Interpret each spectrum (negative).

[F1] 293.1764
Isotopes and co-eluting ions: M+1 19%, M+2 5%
221.1550 100 C14H21O2- loss of C3H4O2
220.1481 68
236.1048 56 C13H16O4-•
222.1591 20
218.0952 9
237.1057 8
192.1152 6
188.9392 5
126.9033 5
193.1237 4 C12H17O2- loss of C5H8O2
221.0272 4
235.8077 4
What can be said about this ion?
Tentatively CC(C)(C)C1=CC(O)(CCC(=O)O)C=C(C(C)(C)C)C1=O or a related isomer (C17H26O4, [M-H]-). Estimated probability 0.51. Eluted at 5.4 min.
Ranked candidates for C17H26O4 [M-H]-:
  CC(C)(C)C1=CC(O)(CCC(=O)O)C=C(C(C)(C)C)C1=O (0.43)
  2-(3,5-ditert-butyl-4-hydroxyphenoxy)propanoic acid, CC(Oc1cc(C(C)(C)C)c(O)c(C(C)(C)C)c1)C(=O)O (0.10)
  not listed (0.47)

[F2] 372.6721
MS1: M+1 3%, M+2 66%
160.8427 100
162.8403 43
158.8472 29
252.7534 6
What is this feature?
Likely inorganic or metal-containing ion. A better scan would help confirm this. Estimated probability 0.78. Eluted at 5.3 min.

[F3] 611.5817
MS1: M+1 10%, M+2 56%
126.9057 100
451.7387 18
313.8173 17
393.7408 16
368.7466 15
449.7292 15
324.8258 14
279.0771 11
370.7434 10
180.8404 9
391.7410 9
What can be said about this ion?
Likely inorganic or metal-containing ion. A better scan would help confirm this. Estimated probability 0.78. Eluted at 5.2 min.

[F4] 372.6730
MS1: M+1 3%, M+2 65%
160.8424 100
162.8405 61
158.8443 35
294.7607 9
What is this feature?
Likely inorganic or metal-containing ion. A better scan would help confirm this. Estimated probability 0.78. Eluted at 5.2 min.

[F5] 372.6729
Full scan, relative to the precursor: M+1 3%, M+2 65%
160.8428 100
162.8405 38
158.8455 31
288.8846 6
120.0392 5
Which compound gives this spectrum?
Likely inorganic or metal-containing ion. A better scan would help confirm this. Estimated probability 0.78. Eluted at 5.3 min.

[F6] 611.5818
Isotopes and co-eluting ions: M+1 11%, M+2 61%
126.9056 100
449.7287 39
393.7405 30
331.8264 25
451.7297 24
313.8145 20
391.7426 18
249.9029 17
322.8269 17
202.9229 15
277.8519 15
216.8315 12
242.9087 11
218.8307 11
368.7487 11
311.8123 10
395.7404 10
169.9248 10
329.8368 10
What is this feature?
Likely inorganic or metal-containing ion. Estimated probability 0.80. Eluted at 5.3 min.

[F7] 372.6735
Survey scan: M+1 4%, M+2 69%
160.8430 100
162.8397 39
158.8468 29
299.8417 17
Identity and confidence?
Likely inorganic or metal-containing ion. A better scan would help confirm this. Estimated probability 0.78. Eluted at 5.2 min.

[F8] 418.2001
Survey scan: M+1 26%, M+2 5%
190.1001 100 C12H14O2-•
418.1976 69 C22H24N7O2- precursor
163.0880 63 C9H11N2O-
126.9071 36
191.1019 34
252.0932 33
149.0668 25
310.1316 24 C16H16N5O2- loss of C6H8N2
What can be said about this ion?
Ion C22H24N7O2-, likely [M-H]- of C22H25N7O2; structure open. Estimated probability 0.79. Eluted at 5.4 min.

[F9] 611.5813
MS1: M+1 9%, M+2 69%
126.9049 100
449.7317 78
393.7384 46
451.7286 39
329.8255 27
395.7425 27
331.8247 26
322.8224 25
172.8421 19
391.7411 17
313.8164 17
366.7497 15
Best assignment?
Likely inorganic or metal-containing ion. Estimated probability 0.80. Eluted at 5.2 min.

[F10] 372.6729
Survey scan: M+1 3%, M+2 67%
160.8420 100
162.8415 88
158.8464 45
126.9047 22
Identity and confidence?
Likely inorganic or metal-containing ion. A better scan would help confirm this. Estimated probability 0.78. Eluted at 5.1 min.

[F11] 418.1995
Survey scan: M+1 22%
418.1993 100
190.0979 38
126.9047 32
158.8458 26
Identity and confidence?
Ion formula C22H24N7O2-; adduct and structure open. A better scan would help confirm this. Eluted at 5.3 min.

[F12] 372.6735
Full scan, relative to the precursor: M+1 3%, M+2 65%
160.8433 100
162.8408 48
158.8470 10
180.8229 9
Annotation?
Likely inorganic or metal-containing ion. A better scan would help confirm this. Estimated probability 0.78. Eluted at 5.1 min.

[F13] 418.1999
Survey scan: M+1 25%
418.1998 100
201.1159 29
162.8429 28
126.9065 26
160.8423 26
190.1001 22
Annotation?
Tentative composition C22H24N7O2-. Eluted at 5.4 min.

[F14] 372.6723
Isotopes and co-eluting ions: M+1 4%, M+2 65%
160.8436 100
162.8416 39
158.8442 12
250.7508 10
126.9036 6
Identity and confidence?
Likely inorganic or metal-containing ion. A better scan would help confirm this. Estimated probability 0.78. Eluted at 5.3 min.

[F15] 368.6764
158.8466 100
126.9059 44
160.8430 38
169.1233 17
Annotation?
Likely inorganic or metal-containing ion. A better scan would help confirm this. Estimated probability 0.78. Eluted at 5.2 min.

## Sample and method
Species: Asparagopsis taxiformis
Instrument: Bruker timsTOF
This injection: material: gametophyte thalli; time: Summer; sampling year: 2022; fractiontype: F'; temp: 29; sample source: sample
Data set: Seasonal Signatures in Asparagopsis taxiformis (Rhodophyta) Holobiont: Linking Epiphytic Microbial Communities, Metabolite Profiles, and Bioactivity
